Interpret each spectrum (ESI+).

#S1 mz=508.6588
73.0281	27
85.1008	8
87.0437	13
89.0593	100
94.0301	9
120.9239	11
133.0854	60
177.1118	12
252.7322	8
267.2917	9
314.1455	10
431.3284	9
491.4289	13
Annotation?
No formula scored well. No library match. The spectrum may be mixed. Retention 275 s. CE 35.

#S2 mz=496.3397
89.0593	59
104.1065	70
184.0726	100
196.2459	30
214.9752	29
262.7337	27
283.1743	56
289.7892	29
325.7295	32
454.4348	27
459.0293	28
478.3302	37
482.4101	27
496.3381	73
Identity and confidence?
Ion formula C24H51NO7P+; adduct and structure open. The spectrum may be mixed. Retention 274 s. CE 35.

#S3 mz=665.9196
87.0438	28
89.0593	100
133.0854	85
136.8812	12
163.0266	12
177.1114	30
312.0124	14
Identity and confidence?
No formula scored well. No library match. The spectrum may be mixed. Retention 276 s. CE 35.

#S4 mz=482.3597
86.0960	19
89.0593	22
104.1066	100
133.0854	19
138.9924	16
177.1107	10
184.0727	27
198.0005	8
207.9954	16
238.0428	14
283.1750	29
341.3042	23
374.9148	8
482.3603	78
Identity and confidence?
Likely formula C24H52NO6P ([M+H]+, ion C24H53NO6P+). Class: Glycerophospholipids. The spectrum may be mixed. Retention 273 s. CE 35.
Annotated peaks: 482.3603 C24H53NO6P+ (precursor); 341.3042 C21H41O3+; 184.0727 C5H15NO4P+; 104.1066 C5H14NO+; 86.0960 C5H12N+

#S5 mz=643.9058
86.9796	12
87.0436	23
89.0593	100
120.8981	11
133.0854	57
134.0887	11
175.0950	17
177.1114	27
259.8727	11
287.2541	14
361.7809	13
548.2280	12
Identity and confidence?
No formula scored well. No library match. The spectrum may be mixed. Retention 275 s. CE 35.

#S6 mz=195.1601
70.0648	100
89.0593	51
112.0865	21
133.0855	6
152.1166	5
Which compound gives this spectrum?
Ion formula probably C10H19N4+. The spectrum may be mixed. Retention 278 s. CE 35.
Annotated peaks: 112.0865 C5H10N3+ (C5H9N lost); 70.0648 C4H8N+

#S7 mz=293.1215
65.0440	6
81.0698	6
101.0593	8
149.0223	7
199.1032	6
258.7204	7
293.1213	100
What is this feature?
Ion formula probably C11H18N4NaO4+. This scan alone may not settle the call. Retention 273 s. CE 35.
Annotated peaks: 293.1213 C11H18N4NaO4+ (precursor); 149.0223 C8H5O3+; 101.0593 C5H9O2+; 81.0698 C6H9+

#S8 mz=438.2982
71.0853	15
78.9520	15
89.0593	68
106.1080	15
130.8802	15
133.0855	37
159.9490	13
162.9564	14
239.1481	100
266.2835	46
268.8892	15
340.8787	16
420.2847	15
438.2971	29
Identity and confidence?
Ion formula probably C21H45NO6P+. The spectrum may be mixed. Retention 278 s. CE 35.

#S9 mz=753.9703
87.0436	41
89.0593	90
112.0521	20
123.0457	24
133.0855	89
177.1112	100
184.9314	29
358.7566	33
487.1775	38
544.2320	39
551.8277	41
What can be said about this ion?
No formula scored well. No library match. The spectrum may be mixed. Retention 277 s. CE 35.

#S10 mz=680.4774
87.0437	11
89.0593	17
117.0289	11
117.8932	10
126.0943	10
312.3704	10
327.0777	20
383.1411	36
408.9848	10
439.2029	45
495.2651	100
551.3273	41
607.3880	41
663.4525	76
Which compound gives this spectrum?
Likely formula C42H63O4P ([M+NH4]+, ion C42H67NO4P+). Class: Organic phosphoric acids and derivatives. Retention 274 s. CE 35.
Ranked candidates for C42H63O4P [M+NH4]+: Tris(2,4-di-tert-butylphenyl)phosphate, CC(C)(C)c1ccc(OP(=O)(Oc2ccc(C(C)(C)C)cc2C(C)(C)C)Oc2ccc(C(C)(C)C)cc2C(C)(C)C)c(C(C)(C)C)c1 0.30; other 0.70
Annotated peaks: 663.4525 C42H64O4P+ (NH3 lost); 607.3880 C38H56O4P+ (C4H11N lost); 551.3273 C34H48O4P+; 495.2651 C30H40O4P+; 439.2029 C26H32O4P+

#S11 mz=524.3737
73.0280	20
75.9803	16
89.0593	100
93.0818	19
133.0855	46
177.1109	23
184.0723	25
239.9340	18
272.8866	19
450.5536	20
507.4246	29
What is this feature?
No formula scored well. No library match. The spectrum may be mixed. Retention 278 s. CE 35.

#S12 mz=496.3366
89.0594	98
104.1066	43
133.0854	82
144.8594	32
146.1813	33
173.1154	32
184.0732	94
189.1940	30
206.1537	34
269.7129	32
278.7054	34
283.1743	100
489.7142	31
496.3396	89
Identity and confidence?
Ion formula C24H51NO7P+; adduct and structure open. This scan alone may not settle the call. The spectrum may be mixed. Retention 277 s. CE 35.

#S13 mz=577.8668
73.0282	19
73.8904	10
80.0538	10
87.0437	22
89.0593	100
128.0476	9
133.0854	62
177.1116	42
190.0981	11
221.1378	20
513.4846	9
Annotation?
No formula scored well. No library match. The spectrum may be mixed. Retention 276 s. CE 35.

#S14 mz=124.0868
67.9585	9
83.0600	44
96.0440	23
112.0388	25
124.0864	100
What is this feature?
Ion formula C6H10N3+; adduct and structure open. The spectrum may be mixed. Retention 278 s. CE 35.

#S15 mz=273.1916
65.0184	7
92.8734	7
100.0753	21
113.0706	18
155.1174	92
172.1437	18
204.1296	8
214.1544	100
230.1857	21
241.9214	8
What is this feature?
Ion formula probably C12H25N4O3+. Retention 278 s. CE 35.
Annotated peaks: 230.1857 C11H24N3O2+ (HNCO lost); 214.1544 C10H20N3O2+ (C2H5NO lost); 172.1437 C8H18N3O+; 155.1174 C8H15N2O+; 113.0706 C5H9N2O+; 100.0753 C5H10NO+

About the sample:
Organism: Homo sapiens
MS platform: Obitrap ID-X Tribrid
Sample: time: 2-10 days (fresh, pre-placement); decomposition stage: Fresh; method: HILIC, positive ESI, metabolomics; material: tibial bone; clinical group: deceased body donor
Title: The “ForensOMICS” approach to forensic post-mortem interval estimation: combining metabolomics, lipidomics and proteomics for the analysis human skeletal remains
